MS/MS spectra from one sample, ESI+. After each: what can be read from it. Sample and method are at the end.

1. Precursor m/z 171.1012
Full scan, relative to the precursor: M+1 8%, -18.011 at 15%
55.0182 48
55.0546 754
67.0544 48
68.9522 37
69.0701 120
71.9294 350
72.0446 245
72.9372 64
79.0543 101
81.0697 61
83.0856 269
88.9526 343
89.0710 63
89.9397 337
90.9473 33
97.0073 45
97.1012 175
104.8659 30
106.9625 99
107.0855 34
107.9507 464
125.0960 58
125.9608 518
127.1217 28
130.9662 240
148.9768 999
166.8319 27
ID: Ion formula C9H15O3+; adduct and structure open. Much of the strong signal is not assigned to this ion. RT = 9.2 min CE 40.

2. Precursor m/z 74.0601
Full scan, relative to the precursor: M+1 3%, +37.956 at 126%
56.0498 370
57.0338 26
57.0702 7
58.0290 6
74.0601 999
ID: Likely formula C3H7NO ([M+H]+, ion C3H8NO+). RT = 9.2 min CE 40.
Chance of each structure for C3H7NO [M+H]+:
  Aminoacetone, CC(=O)CN, p=24%
  Acetone oxime, CC(C)=NO, p=6%
  N-Methylacetamide, CNC(C)=O, p=3%
  3-Aminopropanal, NCCC=O, p=3%
  other, p=64%
Fragment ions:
  56.0498 C3H6N+ loss of H2O
  57.0338 C3H5O+ loss of NH3
  74.0601 C3H8NO+ (precursor)

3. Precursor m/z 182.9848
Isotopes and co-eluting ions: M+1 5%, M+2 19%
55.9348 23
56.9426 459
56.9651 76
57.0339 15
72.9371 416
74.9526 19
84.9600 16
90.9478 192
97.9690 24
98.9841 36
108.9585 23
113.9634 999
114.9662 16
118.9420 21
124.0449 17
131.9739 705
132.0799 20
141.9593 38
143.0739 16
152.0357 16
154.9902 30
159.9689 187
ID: Likely inorganic or metal-containing ion. RT = 9.2 min CE 40.

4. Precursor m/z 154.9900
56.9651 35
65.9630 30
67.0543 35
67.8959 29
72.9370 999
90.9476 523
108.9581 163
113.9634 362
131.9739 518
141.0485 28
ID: Likely inorganic or metal-containing ion. The spectrum may be mixed. RT = 9.2 min CE 40.

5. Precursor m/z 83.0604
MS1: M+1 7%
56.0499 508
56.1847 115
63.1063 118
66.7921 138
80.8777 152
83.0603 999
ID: Ion formula C4H7N2+; adduct and structure open. RT = 9.3 min CE 40.

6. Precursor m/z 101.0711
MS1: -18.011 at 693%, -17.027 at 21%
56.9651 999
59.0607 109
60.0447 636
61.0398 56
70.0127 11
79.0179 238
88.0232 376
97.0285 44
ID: Tentative composition C4H9N2O+. This ion alone may not settle the call. Much of the strong signal is not assigned to this ion. RT = 9.3 min CE 40.

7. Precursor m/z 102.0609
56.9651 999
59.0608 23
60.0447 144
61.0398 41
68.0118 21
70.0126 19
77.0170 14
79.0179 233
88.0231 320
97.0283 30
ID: No confident match or formula. The spectrum may be mixed. RT = 9.3 min CE 40.

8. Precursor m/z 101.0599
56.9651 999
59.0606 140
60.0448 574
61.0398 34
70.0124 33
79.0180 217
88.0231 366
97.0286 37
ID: Ion formula C5H9O2+; adduct and structure open. Possibly formed in the source. Much of the strong signal is not assigned to this ion. The spectrum may be mixed. RT = 9.3 min CE 40.

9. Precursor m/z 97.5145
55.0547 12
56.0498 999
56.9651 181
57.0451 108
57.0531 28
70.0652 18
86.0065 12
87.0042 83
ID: Not annotated. The spectrum may be mixed. RT = 9.3 min CE 40.

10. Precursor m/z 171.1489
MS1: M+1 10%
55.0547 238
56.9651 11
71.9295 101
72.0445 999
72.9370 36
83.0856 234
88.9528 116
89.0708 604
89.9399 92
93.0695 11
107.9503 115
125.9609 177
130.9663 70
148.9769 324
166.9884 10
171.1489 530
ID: [M+H]+ of C9H18N2O; a weak lead is 3-Cyclohexyl-1,1-dimethylurea, CN(C)C(=O)NC1CCCCC1 or something close to it. RT = 9.3 min CE 40.
Chance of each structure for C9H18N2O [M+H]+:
  3-Cyclohexyl-1,1-dimethylurea, CN(C)C(=O)NC1CCCCC1, p=29%
  other, p=71%
Fragment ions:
  55.0547 C4H7+
  72.0445 C3H6NO+ loss of C6H13N
  83.0856 C6H11+ loss of C3H8N2O
  89.0708 C3H9N2O+ loss of C6H10
  171.1489 C9H19N2O+ (precursor)

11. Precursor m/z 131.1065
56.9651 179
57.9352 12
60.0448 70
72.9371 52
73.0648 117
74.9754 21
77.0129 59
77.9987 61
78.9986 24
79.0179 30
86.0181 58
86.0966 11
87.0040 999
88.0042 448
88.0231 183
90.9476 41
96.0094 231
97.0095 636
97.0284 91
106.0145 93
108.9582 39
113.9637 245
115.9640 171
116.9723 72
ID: Ion formula C7H15O2+; adduct and structure open. This ion alone may not settle the call. Much of the strong signal is not assigned to this ion. The spectrum may be mixed. RT = 9.3 min CE 40.

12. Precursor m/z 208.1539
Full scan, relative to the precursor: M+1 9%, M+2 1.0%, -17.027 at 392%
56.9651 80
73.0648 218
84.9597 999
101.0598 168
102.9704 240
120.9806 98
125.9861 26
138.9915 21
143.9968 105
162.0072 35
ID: Likely formula C9H18O4 ([M+NH4]+, ion C9H22NO4+). Much of the strong signal is not assigned to this ion. RT = 9.4 min CE 40.

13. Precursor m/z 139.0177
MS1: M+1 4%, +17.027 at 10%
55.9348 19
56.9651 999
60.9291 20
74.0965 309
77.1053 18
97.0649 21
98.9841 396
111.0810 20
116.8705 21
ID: Likely inorganic or metal-containing ion. RT = 9.4 min CE 40.

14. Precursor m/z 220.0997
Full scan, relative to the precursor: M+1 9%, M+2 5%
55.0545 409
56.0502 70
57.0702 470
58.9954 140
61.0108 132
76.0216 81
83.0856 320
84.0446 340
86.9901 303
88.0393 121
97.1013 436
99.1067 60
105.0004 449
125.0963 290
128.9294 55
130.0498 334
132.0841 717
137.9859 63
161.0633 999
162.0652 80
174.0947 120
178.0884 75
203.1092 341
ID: [M+H]+ of C9H17NO3S, probably 2-acetamido-3-butylsulfanylpropanoic acid, CCCCSCC(NC(C)=O)C(=O)O. RT = 9.4 min CE 40.
Chance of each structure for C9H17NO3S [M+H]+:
  2-acetamido-3-butylsulfanylpropanoic acid, CCCCSCC(NC(C)=O)C(=O)O, p=71%
  other, p=29%
Fragment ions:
  55.0545 C4H7+
  56.0502 C3H6N+
  57.0702 C4H9+ from *CCCC
  58.9954 C2H3S+
  61.0108 C2H5S+
  76.0216 C2H6NS+
  83.0856 C6H11+
  84.0446 C4H6NO+
  86.9901 C3H3OS+
  88.0393 C3H6NO2+
  97.1013 C7H13+
  105.0004 C3H5O2S+
  125.0963 C8H13O+ loss of CH5NO2S
  130.0498 C5H8NO3+ from *CC(NC(C)=O)C(=O)O
  132.0841 C6H14NS+ loss of C3H4O3
  161.0633 C7H13O2S+ from *C(CSCCCC)C(=O)O
  174.0947 C8H16NOS+ loss of CH2O2

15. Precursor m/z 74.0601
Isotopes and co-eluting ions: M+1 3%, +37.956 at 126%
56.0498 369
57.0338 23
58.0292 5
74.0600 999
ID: Likely formula C3H7NO ([M+H]+, ion C3H8NO+). RT = 9.4 min CE 40.
Chance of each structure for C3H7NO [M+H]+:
  Aminoacetone, CC(=O)CN, p=24%
  Acetone oxime, CC(C)=NO, p=6%
  N-Methylacetamide, CNC(C)=O, p=3%
  3-Aminopropanal, NCCC=O, p=3%
  other, p=64%
Fragment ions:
  56.0498 C3H6N+ loss of H2O
  57.0338 C3H5O+ loss of NH3
  74.0600 C3H8NO+ (precursor)

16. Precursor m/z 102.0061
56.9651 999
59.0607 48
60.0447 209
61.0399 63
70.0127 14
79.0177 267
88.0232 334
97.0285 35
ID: No confident match or formula. The spectrum may be mixed. RT = 9.4 min CE 40.

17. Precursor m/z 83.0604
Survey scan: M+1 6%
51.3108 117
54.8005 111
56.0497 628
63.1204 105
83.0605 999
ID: Likely formula C4H6N2 ([M+H]+, ion C4H7N2+). This scan alone may not settle the call. RT = 9.4 min CE 40.
Chance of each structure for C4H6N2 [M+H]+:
  Fomepizole, Cc1cn[nH]c1, p=34%
  4-methylimidazole, Cc1cnc[nH]1, p=6%
  other, p=60%
Fragment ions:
  56.0497 C3H6N+ loss of HCN
  83.0605 C4H7N2+ (precursor)

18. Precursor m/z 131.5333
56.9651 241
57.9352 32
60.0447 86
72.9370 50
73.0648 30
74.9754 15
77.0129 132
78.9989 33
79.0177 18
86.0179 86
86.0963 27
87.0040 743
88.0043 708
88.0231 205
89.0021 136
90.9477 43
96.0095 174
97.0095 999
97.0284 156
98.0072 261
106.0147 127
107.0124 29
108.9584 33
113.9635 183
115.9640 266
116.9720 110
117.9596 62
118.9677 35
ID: Unassigned. The spectrum may be mixed. RT = 9.5 min CE 40.

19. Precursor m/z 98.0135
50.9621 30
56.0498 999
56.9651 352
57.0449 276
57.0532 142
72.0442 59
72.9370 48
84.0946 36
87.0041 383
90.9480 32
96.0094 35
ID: No annotation. The spectrum may be mixed. RT = 9.5 min CE 40.

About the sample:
Organism or sample type: Canis lupus familiaris
MS platform: Thermo Q Exactive Orbitrap
Material: serum
Run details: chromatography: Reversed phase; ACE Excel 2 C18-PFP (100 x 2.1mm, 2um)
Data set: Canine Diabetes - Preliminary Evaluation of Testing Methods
